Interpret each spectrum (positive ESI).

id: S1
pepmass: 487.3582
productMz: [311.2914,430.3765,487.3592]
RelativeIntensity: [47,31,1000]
annotation: ["C20H39O2+",null,"C25H52NaO7+ precursor"]
Result: C25H52NaO7+; most likely C25H52O7 as [M+Na]+. No structure assigned. This ion alone may not settle the call. RT = 8.9 min

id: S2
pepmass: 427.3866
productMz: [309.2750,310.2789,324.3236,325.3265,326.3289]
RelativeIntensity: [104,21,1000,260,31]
annotation: ["C20H37O2+",null,"C21H42NO+",null,null]
Result: [M+H]+ of C25H50N2O3; a weak lead is carboxymethyl-dimethyl-[3-(octadecanoylamino)propyl]azanium, CCCCCCCCCCCCCCCCCC(=O)NCCC[N+](C)(C)CC(=O)[O-] or something close to it. RT = 8.5 min.
Structure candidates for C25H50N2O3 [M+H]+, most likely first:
carboxymethyl-dimethyl-[3-(octadecanoylamino)propyl]azanium, CCCCCCCCCCCCCCCCCC(=O)NCCC[N+](C)(C)CC(=O)[O-] (0.69)
CC(C)CCCCCCCCCCCCCCC(=O)NCCC[N+](C)(C)CC(=O)[O-] (0.06)
something else (0.25)

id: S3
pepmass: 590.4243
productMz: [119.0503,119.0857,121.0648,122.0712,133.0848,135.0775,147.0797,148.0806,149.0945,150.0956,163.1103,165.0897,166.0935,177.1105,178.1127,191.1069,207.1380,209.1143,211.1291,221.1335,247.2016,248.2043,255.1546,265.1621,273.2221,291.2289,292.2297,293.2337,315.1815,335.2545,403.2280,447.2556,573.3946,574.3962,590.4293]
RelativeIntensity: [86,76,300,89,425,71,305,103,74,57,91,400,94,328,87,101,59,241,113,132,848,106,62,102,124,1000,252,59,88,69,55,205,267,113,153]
annotation: ["C8H7O+","C9H11+","C8H9O+",null,null,null,"C10H11O+",null,"C10H13O+",null,"C11H15O+","C10H13O2+",null,null,null,"C12H15O2+","C13H19O2+",null,null,"C17H17+",null,null,null,"C12H25O6+","C19H29O+","C19H31O2+",null,null,"C16H27O6+",null,"C20H35O8+","C22H39O9+","C31H57O9+ (NH3 lost)",null,"C31H60NO9+ precursor"]
Result: [M+NH4]+ of C31H56O9; a weak lead is CCCCCCCCCc1ccc(OCCOCCOCCOCCOCCOCCOCCOCCO)cc1 or something close to it. Likely class: Benzene and substituted derivatives. RT = 8.4 min.
Structure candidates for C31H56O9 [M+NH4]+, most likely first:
CCCCCCC(C)(C)c1ccc(OCCOCCOCCOCCOCCOCCOCCOCCO)cc1 (0.19)
CCCCCCCCCc1ccc(OCCOCCOCCOCCOCCOCCOCCOCCO)cc1 (0.19)
something else (0.62)

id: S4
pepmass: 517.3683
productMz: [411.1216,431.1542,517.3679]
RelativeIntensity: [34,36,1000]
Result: Best ion formula, uncertain: C26H54NaO8+. This ion alone may not settle the call. RT = 8.7 min

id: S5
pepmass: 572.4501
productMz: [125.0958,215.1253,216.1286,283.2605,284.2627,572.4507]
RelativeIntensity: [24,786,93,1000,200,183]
annotation: [null,"C11H19O4+",null,"C18H35O2+",null,"C32H62NO7+ precursor"]
Result: Best ion formula, uncertain: C32H62NO7+. RT = 8.7 min.
Structure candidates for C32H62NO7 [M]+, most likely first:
CCCCCCCCCCCCCCCC(=O)OCC[N+](C)(CCO)CCOC(=O)CCCCCCCC(=O)O (in silico) (0.14)
something else (0.86)

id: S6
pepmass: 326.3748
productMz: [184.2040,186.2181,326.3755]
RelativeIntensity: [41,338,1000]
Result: The ion is C22H48N+. This scan alone may not settle the call. RT = 8.8 min

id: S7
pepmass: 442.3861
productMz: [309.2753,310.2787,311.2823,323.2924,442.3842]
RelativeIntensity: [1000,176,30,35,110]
annotation: ["C20H37O2+",null,null,null,"C26H52NO4+ precursor"]
Result: Best ion formula, uncertain: C26H52NO4+. This scan alone may not settle the call. RT = 8.7 min

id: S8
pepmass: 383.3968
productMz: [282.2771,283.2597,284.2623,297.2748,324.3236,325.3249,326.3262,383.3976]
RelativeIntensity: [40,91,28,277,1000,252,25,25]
annotation: ["C18H36NO+",null,null,null,"C21H42NO+ (C3H9N lost)",null,null,"C24H51N2O+ precursor"]
Result: [M]+ of C24H51N2O; a weak lead is trimethyl-[3-(octadecanoylamino)propyl]azanium, CCCCCCCCCCCCCCCCCC(=O)NCCC[N+](C)(C)C or something close to it. Likely class: Fatty Acyls. RT = 8.5 min.
Structure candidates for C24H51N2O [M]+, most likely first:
trimethyl-[3-(octadecanoylamino)propyl]azanium, CCCCCCCCCCCCCCCCCC(=O)NCCC[N+](C)(C)C (0.42)
trimethyl-[2-[methyl(octadecanoyl)amino]ethyl]azanium, CCCCCCCCCCCCCCCCCC(=O)N(C)CC[N+](C)(C)C (0.04)
something else (0.54)

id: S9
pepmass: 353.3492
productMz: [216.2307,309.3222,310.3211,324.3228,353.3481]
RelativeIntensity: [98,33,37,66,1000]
annotation: ["C13H30NO+",null,null,"C21H42NO+ (CH3N lost)",null]
Result: Best ion formula, uncertain: C22H45N2O+. This scan alone may not settle the call. RT = 8.5 min

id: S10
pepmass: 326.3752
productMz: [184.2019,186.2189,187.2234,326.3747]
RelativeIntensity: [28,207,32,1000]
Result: The ion is C22H48N+. This scan alone may not settle the call. RT = 8.7 min

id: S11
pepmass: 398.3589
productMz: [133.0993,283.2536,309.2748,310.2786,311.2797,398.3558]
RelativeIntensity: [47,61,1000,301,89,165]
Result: The ion is C24H48NO3+. This scan alone may not settle the call. Much of the strong signal is not assigned to this ion. RT = 8.6 min

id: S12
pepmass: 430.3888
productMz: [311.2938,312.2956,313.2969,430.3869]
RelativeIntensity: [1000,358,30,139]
annotation: ["C20H39O2+",null,null,"C25H52NO4+ precursor"]
Result: [M]+ of C25H52NO4; a weak lead is bis(2-hydroxyethyl)-methyl-(2-octadecanoyloxyethyl)azanium, CCCCCCCCCCCCCCCCCC(=O)OCC[N+](C)(CCO)CCO or something close to it. RT = 8.8 min.
Structure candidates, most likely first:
bis(2-hydroxyethyl)-methyl-(2-octadecanoyloxyethyl)azanium, CCCCCCCCCCCCCCCCCC(=O)OCC[N+](C)(CCO)CCO as [M]+ (0.62)
2-(2-prop-2-enoxyethoxy)ethyl octadecanoate, C=CCOCCOCCOC(=O)CCCCCCCCCCCCCCCCC as [M+NH4]+ (0.04)
2-[2-[2-(methylamino)ethoxy]ethoxy]ethyl octadecanoate, CCCCCCCCCCCCCCCCCC(=O)OCCOCCOCCNC as [M+H]+ (0.03)
something else (0.31)

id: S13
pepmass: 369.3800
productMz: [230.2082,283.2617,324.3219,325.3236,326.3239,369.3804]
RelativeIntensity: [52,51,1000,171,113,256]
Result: The ion is C23H49N2O+. This scan alone may not settle the call. Much of the strong signal is not assigned to this ion. RT = 8.6 min

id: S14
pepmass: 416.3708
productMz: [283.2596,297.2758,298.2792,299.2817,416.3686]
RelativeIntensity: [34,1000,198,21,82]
annotation: [null,"C19H37O2+",null,null,"C24H50NO4+ precursor"]
Result: Best ion formula, uncertain: C24H50NO4+. RT = 8.5 min.
Structure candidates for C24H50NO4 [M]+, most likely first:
CCCCCCCCCCCCCCCCC(=O)OCC[N+](C)(CCO)CCO (in silico) (0.11)
something else (0.89)

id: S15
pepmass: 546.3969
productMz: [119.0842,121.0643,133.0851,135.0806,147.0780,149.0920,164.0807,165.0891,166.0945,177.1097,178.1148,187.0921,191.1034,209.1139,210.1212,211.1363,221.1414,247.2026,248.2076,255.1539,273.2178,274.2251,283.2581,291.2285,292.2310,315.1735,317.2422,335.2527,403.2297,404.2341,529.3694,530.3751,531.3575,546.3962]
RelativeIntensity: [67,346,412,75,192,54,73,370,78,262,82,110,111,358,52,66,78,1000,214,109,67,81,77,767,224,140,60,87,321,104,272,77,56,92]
annotation: ["C9H11+","C8H9O+",null,"C9H11O+",null,null,null,"C10H13O2+",null,null,null,null,null,null,null,null,null,"C17H27O+",null,null,null,null,null,"C19H31O2+",null,null,null,null,"C20H35O8+",null,"C29H53O8+ (NH3 lost)",null,null,"C29H56NO8+ precursor"]
Result: C29H56NO8+; most likely C29H52O8 as [M+NH4]+. No structure assigned. This ion alone may not settle the call. RT = 8.4 min

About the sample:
Organism listed for the study: Homo sapiens
Acquired on: maXis
This injection: health: asthma; material: child mattress dust
Study: Mattress Dust
